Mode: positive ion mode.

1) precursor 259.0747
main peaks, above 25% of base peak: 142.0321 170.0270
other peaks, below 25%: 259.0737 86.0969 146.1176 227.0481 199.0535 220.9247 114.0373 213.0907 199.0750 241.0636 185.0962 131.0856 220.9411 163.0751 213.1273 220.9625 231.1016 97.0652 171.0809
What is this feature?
C10H15N2O4S+; most likely C10H14N2O4S as [M+H]+. No structure assigned. Class: Carboxylic acids and derivatives. Elutes at 3.4 min.
Peaks: 86.0969: C5H12N+; 114.0373: C5H8NS+; 142.0321: C6H8NOS+; 170.0270: C7H8NO2S+ loss of C3H7NO2; 199.0535: C8H11N2O2S+ loss of C2H4O2; 227.0481: C9H11N2O3S+ loss of CH4O; 259.0737: C10H15N2O4S+ precursor

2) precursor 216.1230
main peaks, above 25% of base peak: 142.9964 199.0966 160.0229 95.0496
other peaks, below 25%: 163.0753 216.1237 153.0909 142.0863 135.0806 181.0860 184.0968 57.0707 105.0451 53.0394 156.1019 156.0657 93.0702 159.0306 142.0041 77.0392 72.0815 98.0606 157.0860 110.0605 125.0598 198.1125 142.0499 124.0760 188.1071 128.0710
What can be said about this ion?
Composition C10H18NO4+; not identified further. Elutes at 3.5 min.
Peaks: 53.0394: C4H5+; 57.0707: C4H9+; 72.0815: C4H10N+; 77.0392: C6H5+; 93.0702: C7H9+; 95.0496: C6H7O+; 135.0806: C9H11O+ loss of CH7NO3; 142.0863: C7H12NO2+ loss of C3H6O2; 153.0909: C9H13O2+ loss of CH5NO2; 156.0657: C7H10NO3+ loss of C3H8O; 156.1019: C8H14NO2+ loss of C2H4O2; 163.0753: C10H11O2+ loss of 2 H2O + NH3; 181.0860: C10H13O3+ loss of H2O + NH3; 184.0968: C9H14NO3+ loss of CH4O; 199.0966: C10H15O4+ loss of NH3; 216.1237: C10H18NO4+ precursor

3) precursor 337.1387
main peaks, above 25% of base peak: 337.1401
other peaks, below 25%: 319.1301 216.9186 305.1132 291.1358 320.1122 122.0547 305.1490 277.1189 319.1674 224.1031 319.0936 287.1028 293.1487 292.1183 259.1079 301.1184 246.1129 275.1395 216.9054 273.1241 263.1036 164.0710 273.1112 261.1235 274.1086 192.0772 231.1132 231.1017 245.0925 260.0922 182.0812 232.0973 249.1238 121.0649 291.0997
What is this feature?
Best ion formula, uncertain: C16H21N2O6+. Elutes at 3.0 min.
Peaks: 121.0649: C8H9O+; 164.0710: C9H10NO2+; 182.0812: C9H12NO3+; 231.1017: C14H15O3+; 231.1132: C13H15N2O2+; 232.0973: C13H14NO3+; 245.0925: C13H13N2O3+ loss of C3H8O3; 246.1129: C14H16NO3+ loss of C2H5NO3; 249.1238: C13H17N2O3+ loss of C3H4O3; 259.1079: C14H15N2O3+ loss of C2H6O3; 260.0922: C14H14NO4+ loss of C2H7NO2; 261.1235: C14H17N2O3+ loss of C2H4O3; 263.1036: C13H15N2O4+ loss of C3H6O2; 273.1241: C15H17N2O3+ loss of CH2O2 + H2O; 274.1086: C15H16NO4+ loss of CH5NO2; 275.1395: C15H19N2O3+ loss of CH2O3; 277.1189: C14H17N2O4+ loss of C2H4O2; 287.1028: C15H15N2O4+ loss of CH6O2; 292.1183: C15H18NO5+ loss of CH3NO; 301.1184: C16H17N2O4+ loss of 2 H2O; 305.1132: C15H17N2O5+ loss of CH4O; 319.1301: C16H19N2O5+ loss of H2O; 337.1401: C16H21N2O6+ precursor

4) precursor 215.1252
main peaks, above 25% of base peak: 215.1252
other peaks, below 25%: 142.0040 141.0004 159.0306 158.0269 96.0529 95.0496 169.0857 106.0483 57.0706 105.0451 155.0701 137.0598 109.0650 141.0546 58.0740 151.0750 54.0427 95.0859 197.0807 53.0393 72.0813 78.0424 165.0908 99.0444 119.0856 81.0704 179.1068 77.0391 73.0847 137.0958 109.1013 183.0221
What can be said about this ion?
Composition C9H20NaO4+; not identified further. This ion alone may not settle the call. Elutes at 3.4 min.

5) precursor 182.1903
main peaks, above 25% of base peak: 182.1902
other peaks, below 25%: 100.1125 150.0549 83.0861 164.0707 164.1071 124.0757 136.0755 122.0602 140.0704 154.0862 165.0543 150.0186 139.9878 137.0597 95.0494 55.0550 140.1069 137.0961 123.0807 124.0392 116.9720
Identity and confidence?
Composition C12H24N+; not identified further. Elutes at 3.2 min.

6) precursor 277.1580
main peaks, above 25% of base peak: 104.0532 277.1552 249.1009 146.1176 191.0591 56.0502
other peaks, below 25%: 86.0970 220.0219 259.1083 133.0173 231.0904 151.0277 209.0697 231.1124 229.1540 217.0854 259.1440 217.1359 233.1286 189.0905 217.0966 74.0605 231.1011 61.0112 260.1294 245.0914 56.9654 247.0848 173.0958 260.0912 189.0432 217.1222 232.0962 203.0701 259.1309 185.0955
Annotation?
Fragments with one fitting formula: 146.1176 C7H16NO2+, 86.0970 C5H12N+, 74.0605 C3H8NO+. Commonly read as 86.0970 (leucine or isoleucine immonium), though other structures fit. Formula: undetermined. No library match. Elutes at 3.2 min.

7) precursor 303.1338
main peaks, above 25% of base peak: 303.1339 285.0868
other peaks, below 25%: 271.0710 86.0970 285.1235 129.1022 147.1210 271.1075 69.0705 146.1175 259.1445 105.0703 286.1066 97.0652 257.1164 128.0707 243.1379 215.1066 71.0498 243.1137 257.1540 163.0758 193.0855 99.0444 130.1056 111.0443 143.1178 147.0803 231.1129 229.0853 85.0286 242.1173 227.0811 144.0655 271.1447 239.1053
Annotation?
Best ion formula, uncertain: C16H19N2O4+. Elutes at 3.1 min.

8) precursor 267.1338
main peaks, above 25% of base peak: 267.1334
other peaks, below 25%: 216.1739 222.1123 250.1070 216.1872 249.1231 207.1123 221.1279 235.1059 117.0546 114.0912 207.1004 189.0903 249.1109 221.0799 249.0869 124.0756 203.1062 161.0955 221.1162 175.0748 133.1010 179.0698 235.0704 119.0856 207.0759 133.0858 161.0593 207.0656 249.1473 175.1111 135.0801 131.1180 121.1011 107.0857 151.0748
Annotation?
Best ion formula, uncertain: C13H19N2O4+. Elutes at 3.2 min.
Peaks: 107.0857: C8H11+; 114.0912: C6H12NO+; 117.0546: C5H9O3+; 119.0856: C9H11+; 121.1011: C9H13+; 124.0756: C7H10NO+; 131.1180: C6H15N2O+; 133.0858: C6H13O3+; 133.1010: C10H13+; 135.0801: C9H11O+; 151.0748: C9H11O2+; 161.0593: C10H9O2+; 161.0955: C11H13O+; 175.0748: C11H11O2+ loss of C2H8N2O2; 175.1111: C12H15O+ loss of CH4N2O3; 179.0698: C10H11O3+ loss of C3H8N2O; 207.0656: C11H11O4+ loss of C2H8N2; 207.0759: C10H11N2O3+ loss of C3H8O; 207.1123: C11H15N2O2+ loss of C2H4O2; 222.1123: C12H16NO3+ loss of CH3NO; 249.1231: C13H17N2O3+ loss of H2O; 250.1070: C13H16NO4+ loss of NH3; 267.1334: C13H19N2O4+ precursor

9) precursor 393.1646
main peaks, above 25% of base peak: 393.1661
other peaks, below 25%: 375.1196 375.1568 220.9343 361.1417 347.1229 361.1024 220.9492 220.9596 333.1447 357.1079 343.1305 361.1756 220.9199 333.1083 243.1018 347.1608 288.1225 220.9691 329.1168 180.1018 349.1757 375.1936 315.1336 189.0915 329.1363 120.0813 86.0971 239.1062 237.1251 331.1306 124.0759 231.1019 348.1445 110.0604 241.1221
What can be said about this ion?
Losses from the precursor: CO2 to 349.1757, CH2O2 to 347.1608, C2H6O to 347.1229, C2H4O2 to 333.1447. Fragments with one fitting formula: 124.0759 C7H10NO+, 120.0813 C8H10N+, 110.0604 C6H8NO+, 86.0971 C5H12N+. Formula: undetermined. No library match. Elutes at 3.0 min.

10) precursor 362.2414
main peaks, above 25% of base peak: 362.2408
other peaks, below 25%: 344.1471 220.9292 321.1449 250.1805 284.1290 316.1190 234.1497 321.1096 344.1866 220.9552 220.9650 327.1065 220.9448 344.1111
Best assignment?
Composition C18H33N3NaO3+; not identified further. This ion alone may not settle the call. Elutes at 3.4 min.

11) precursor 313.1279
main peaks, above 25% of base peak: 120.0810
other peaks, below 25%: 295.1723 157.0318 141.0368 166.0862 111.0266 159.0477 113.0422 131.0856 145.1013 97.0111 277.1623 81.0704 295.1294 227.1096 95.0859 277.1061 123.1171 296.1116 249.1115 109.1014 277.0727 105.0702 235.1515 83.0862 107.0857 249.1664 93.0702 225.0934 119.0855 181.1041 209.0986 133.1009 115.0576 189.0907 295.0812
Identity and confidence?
Fragments with one fitting formula: 145.1013 C11H13+, 131.0856 C10H11+, 120.0810 C8H10N+, 81.0704 C6H9+. Commonly read as 120.0810 (phenylalanine immonium), though other structures fit. Formula: undetermined. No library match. Elutes at 3.4 min.

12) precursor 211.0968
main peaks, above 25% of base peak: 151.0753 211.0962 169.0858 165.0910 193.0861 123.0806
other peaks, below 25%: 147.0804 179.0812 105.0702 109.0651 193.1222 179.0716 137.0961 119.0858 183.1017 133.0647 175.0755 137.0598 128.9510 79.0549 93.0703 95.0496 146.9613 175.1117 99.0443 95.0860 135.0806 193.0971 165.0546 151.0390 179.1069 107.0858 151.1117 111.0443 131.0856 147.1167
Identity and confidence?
C11H15O4+; most likely C11H14O4 as [M+H]+. No structure assigned. Elutes at 3.6 min.
Peaks: 79.0549: C6H7+; 93.0703: C7H9+; 95.0496: C6H7O+; 95.0860: C7H11+; 99.0443: C5H7O2+; 105.0702: C8H9+; 107.0858: C8H11+; 109.0651: C7H9O+; 111.0443: C6H7O2+; 119.0858: C9H11+ loss of C2H4O4; 123.0806: C8H11O+ loss of C3H4O3; 131.0856: C10H11+ loss of CH4O4; 133.0647: C9H9O+ loss of C2H6O3; 135.0806: C9H11O+ loss of C2H4O3; 137.0598: C8H9O2+ loss of C3H6O2; 137.0961: C9H13O+ loss of C2H2O3; 147.0804: C10H11O+ loss of CH2O2 + H2O; 151.0390: C8H7O3+ loss of C3H8O; 151.0753: C9H11O2+ loss of C2H4O2; 165.0546: C9H9O3+ loss of C2H6O; 165.0910: C10H13O2+ loss of CH2O2; 169.0858: C9H13O3+ loss of C2H2O; 175.0755: C11H11O2+ loss of 2 H2O; 179.0716: C10H11O3+ loss of CH4O; 183.1017: C10H15O3+ loss of CO; 193.0861: C11H13O3+ loss of H2O; 211.0962: C11H15O4+ precursor

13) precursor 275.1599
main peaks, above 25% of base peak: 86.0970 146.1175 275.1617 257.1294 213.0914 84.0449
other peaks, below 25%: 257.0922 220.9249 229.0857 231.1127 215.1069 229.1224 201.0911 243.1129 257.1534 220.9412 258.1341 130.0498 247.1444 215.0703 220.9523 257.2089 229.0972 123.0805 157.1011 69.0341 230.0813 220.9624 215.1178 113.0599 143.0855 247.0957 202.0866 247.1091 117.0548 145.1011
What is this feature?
C12H23N2O5+; most likely C12H22N2O5 as [M+H]+. No structure assigned. Class: Carboxylic acids and derivatives. This scan alone may not settle the call. Elutes at 3.4 min.
Peaks: 69.0341: C4H5O+; 84.0449: C4H6NO+; 86.0970: C5H12N+; 113.0599: C6H9O2+; 117.0548: C5H9O3+; 123.0805: C8H11O+; 130.0498: C5H8NO3+; 143.0855: C11H11+; 145.1011: C11H13+; 146.1175: C7H16NO2+; 275.1617: C12H23N2O5+ precursor
Structure candidates for C12H22N2O5 [M+H]+, most likely first: 20% COC(=O)C(CC(C)C)NC(=O)CCC(N)C(=O)O (in silico); 80% other

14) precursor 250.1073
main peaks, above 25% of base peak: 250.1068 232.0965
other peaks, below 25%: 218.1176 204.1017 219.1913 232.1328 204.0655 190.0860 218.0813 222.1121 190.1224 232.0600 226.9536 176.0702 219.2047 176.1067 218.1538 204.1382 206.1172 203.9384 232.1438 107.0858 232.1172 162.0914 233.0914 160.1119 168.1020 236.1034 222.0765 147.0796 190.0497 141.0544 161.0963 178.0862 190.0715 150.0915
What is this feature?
Best ion formula, uncertain: C13H16NO4+. This scan alone may not settle the call. Elutes at 3.2 min.
Peaks: 107.0858: C8H11+; 141.0544: C7H9O3+; 150.0915: C9H12NO+; 160.1119: C11H14N+ loss of C2H2O4; 161.0963: C11H13O+ loss of C2H3NO3; 162.0914: C10H12NO+ loss of C3H4O3; 168.1020: C9H14NO2+ loss of C4H2O2; 176.0702: C10H10NO2+ loss of C3H6O2; 176.1067: C11H14NO+ loss of C2H2O3; 178.0862: C10H12NO2+ loss of C3H4O2; 190.0497: C10H8NO3+ loss of C3H8O; 190.0860: C11H12NO2+ loss of C2H4O2; 204.0655: C11H10NO3+ loss of C2H6O; 204.1017: C12H14NO2+ loss of CH2O2; 206.1172: C12H16NO2+ loss of CO2; 218.0813: C12H12NO3+ loss of CH4O; 222.0765: C11H12NO4+ loss of C2H4; 222.1121: C12H16NO3+ loss of CO; 232.0965: C13H14NO3+ loss of H2O; 250.1068: C13H16NO4+ precursor

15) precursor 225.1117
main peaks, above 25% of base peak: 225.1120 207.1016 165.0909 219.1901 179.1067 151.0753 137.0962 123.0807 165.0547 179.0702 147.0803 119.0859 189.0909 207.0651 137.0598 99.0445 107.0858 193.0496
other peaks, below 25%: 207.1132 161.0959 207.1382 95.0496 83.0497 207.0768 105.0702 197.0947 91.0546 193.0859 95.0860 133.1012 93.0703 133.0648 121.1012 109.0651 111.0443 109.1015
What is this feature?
C12H17O4+; most likely C12H16O4 as [M+H]+. No structure assigned. Elutes at 3.6 min.
Peaks: 83.0497: C5H7O+; 91.0546: C7H7+; 93.0703: C7H9+; 95.0496: C6H7O+; 95.0860: C7H11+; 99.0445: C5H7O2+; 105.0702: C8H9+; 107.0858: C8H11+; 109.0651: C7H9O+; 109.1015: C8H13+; 111.0443: C6H7O2+; 119.0859: C9H11+; 121.1012: C9H13+; 123.0807: C8H11O+; 133.0648: C9H9O+ loss of C3H8O3; 133.1012: C10H13+ loss of C2H4O4; 137.0598: C8H9O2+ loss of C4H8O2; 137.0962: C9H13O+ loss of C3H4O3; 147.0803: C10H11O+ loss of C2H6O3; 151.0753: C9H11O2+ loss of C3H6O2; 161.0959: C11H13O+ loss of CH2O2 + H2O; 165.0547: C9H9O3+ loss of C3H8O; 165.0909: C10H13O2+ loss of C2H4O2; 179.0702: C10H11O3+ loss of C2H6O; 179.1067: C11H15O2+ loss of CH2O2; 189.0909: C12H13O2+ loss of 2 H2O; 193.0859: C11H13O3+ loss of CH4O; 207.1016: C12H15O3+ loss of H2O; 225.1120: C12H17O4+ precursor

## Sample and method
Organism listed for the study: Synechococcus and Environmental
Mass spectrometer: Q-Exactive HF
Preparation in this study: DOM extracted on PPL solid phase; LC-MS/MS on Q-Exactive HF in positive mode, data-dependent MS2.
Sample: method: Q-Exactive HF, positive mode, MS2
Dataset: InterLab DOM Comparison Lab 8 - Raw and mzML files
